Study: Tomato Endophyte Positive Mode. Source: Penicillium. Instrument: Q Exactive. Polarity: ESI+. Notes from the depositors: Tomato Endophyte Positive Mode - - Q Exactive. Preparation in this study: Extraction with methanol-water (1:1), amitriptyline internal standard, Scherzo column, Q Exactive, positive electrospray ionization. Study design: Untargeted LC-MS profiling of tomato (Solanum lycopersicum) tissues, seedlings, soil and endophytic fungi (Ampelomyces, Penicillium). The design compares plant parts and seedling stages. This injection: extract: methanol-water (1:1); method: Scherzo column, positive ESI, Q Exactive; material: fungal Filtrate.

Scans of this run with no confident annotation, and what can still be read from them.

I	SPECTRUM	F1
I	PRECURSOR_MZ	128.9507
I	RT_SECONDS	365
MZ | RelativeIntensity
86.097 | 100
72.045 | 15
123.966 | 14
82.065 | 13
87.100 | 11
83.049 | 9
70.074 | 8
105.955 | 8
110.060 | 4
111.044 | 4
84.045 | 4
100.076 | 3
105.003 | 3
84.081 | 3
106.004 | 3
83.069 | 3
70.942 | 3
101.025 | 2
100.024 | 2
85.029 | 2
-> Unknown.

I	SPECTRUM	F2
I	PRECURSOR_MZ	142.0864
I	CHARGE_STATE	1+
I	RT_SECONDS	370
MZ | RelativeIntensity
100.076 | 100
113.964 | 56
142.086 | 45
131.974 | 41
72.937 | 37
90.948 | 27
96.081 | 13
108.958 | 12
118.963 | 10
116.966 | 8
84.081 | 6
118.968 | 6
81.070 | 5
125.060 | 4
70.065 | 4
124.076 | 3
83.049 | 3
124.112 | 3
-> The ion is C7H12NO2+.

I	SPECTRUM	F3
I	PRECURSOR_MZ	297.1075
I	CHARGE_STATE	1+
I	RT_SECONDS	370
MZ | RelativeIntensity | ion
136.076 | 100 | C8H10NO+
251.103 | 58 | C12H15N2O4+ (loss of CH2O2)
165.055 | 41 | C9H9O3+
70.029 | 34 | C3H4NO+
182.081 | 31 | C9H12NO3+
123.044 | 21 | C7H7O2+
119.049 | 18 | C8H7O+
297.107 | 14 | C13H17N2O6+ (precursor)
74.024 | 13 | C2H4NO2+
147.044 | 10 | C9H7O2+
91.054 | 7 | C7H7+
205.097 | 4 | C11H13N2O2+ (loss of C2H4O4)
146.060 | 2 | 
-> [M+H]+ of C13H16N2O6; best candidate, uncertain: NC(CC(=O)NC(Cc1ccc(O)cc1)C(=O)O)C(=O)O. Estimated probability 0.61.
Candidates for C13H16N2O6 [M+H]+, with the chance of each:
  NC(CC(=O)NC(Cc1ccc(O)cc1)C(=O)O)C(=O)O (0.61)
  Aspartyltyrosine, NC(CC(=O)O)C(=O)NC(Cc1ccc(O)cc1)C(=O)O (0.09)
  not listed (0.30)

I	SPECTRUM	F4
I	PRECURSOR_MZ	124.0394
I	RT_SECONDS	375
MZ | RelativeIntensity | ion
124.039 | 100 | C6H6NO2+ (precursor)
96.044 | 12 | C5H6NO+ (loss of CO)
112.039 | 8 | 
80.050 | 6 | C5H6N+ (loss of CO2)
96.081 | 3 | 
119.019 | 2 | 
118.963 | 2 | 
82.065 | 1 | 
116.966 | 1 | 
79.054 | 1 | 
-> Ion C6H6NO2+, likely [M+H]+ of C6H5NO2; structure open. Estimated probability 0.77.

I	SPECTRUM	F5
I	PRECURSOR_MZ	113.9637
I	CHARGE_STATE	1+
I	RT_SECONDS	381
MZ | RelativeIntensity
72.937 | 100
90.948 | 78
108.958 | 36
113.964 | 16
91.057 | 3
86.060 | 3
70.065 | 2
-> Likely iron adduct ion: FeC2H4NO+. Estimated probability 0.97.

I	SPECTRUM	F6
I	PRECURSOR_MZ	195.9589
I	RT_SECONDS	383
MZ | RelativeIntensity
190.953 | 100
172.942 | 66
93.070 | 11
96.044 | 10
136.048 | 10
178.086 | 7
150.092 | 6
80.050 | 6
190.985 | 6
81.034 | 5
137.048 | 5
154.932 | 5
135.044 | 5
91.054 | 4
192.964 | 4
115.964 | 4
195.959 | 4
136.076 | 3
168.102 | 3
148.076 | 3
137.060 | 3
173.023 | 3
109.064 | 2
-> Unknown.

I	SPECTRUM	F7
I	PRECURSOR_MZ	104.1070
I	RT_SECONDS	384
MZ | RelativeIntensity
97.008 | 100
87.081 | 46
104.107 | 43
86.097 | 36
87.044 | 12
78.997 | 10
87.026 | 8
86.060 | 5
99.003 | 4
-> The ion is C5H14NO+. Possibly formed in the source.

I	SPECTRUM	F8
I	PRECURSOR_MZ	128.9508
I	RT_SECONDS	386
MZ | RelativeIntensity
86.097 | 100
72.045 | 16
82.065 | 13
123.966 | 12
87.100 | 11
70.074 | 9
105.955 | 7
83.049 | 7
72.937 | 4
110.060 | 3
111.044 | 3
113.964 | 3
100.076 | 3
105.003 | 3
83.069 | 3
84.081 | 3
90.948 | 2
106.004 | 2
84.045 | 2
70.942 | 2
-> No annotation.

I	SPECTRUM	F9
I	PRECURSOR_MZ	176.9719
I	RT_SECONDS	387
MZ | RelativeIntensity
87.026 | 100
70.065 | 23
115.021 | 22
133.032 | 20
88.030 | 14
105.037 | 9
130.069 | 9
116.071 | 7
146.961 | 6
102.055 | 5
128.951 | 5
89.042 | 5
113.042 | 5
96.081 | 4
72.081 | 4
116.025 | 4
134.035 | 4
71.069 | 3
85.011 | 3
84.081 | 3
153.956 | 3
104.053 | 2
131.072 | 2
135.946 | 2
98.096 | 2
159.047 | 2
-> Likely iron adduct ion: FeC4H6N2ONa+. This scan alone may not settle the call. Estimated probability 0.91.

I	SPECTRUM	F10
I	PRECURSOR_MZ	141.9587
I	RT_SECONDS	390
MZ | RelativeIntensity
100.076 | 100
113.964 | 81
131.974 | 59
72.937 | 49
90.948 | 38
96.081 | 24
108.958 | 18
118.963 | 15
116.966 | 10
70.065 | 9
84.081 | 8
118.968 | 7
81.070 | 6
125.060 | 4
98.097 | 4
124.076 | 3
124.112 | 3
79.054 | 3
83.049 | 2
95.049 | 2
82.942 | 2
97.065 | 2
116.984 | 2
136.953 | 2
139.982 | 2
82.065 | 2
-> Likely inorganic or metal-containing ion. Estimated probability 0.80.

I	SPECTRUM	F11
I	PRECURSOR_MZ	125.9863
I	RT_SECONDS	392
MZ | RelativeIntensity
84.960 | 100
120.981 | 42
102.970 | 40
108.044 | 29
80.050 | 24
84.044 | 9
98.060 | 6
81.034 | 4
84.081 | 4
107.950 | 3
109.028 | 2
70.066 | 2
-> Likely calcium adduct ion: CaC3H4NO2+. Estimated probability 0.65.

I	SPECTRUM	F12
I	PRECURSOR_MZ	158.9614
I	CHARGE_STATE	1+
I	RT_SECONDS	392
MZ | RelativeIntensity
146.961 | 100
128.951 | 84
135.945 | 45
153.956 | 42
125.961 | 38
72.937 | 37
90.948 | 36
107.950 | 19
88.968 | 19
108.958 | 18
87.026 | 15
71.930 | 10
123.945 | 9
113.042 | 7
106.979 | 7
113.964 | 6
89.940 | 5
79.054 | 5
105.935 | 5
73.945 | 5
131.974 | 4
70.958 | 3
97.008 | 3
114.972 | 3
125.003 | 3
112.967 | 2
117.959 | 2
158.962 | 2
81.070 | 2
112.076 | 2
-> Likely inorganic or metal-containing ion. Estimated probability 0.80.

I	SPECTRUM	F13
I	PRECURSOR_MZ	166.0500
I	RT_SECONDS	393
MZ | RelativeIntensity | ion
166.050 | 100 | C8H8NO3+ (precursor)
120.081 | 28 | 
110.060 | 12 | C6H8NO+ (loss of C2O2)
95.049 | 10 | C6H7O+ (loss of C2HNO2)
138.055 | 5 | C7H8NO2+ (loss of CO)
108.044 | 5 | C6H6NO+ (loss of C2H2O2)
151.027 | 5 | C7H5NO3+•
122.060 | 5 | C7H8NO+ (loss of CO2)
123.044 | 4 | C7H7O2+ (loss of HNCO)
142.967 | 3 | 
103.054 | 2 | 
124.076 | 2 | 
138.091 | 1 | 
114.971 | 1 | 
141.055 | 1 | 
143.927 | 1 | 
107.049 | 1 | C7H7O+ (loss of CHNO2)
116.966 | 1 | 
107.037 | 1 | 
148.076 | 1 | 
120.965 | 1 | 
-> Ion C8H8NO3+, likely [M+H]+ of C8H7NO3; structure open. Estimated probability 0.88.
Candidates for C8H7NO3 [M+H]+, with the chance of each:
  Coixol, COc1ccc2nc(O)oc2c1 (0.46)
  5-methoxy-3H-1,3-benzoxazol-2-one, COc1ccc2oc(=O)[nH]c2c1 (0.11)
  not listed (0.43)

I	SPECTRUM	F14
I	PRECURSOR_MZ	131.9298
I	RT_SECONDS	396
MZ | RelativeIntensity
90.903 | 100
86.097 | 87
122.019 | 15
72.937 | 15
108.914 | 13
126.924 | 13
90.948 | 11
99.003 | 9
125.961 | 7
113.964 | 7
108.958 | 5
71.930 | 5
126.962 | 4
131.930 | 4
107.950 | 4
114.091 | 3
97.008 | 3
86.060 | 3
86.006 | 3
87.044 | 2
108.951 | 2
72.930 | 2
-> Likely inorganic or metal-containing ion. Estimated probability 0.80.

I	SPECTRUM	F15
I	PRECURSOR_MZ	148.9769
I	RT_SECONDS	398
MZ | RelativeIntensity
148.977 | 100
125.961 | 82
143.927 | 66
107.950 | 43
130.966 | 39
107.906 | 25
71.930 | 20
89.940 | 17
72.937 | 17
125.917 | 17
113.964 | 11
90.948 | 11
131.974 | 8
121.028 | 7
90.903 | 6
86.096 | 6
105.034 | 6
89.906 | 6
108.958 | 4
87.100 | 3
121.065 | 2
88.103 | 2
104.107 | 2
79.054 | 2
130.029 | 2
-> Likely inorganic or metal-containing ion. Estimated probability 0.80.

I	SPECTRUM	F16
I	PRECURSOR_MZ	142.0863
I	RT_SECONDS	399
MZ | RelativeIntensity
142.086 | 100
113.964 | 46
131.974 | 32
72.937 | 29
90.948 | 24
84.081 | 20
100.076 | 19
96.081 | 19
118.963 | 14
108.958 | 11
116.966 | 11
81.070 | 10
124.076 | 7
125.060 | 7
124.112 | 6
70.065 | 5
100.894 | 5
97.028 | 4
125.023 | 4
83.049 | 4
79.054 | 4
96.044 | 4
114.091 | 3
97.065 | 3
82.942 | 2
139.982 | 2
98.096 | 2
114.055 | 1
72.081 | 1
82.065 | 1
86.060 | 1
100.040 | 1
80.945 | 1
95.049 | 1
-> Ion formula probably C7H12NO2+. Possibly formed in the source.
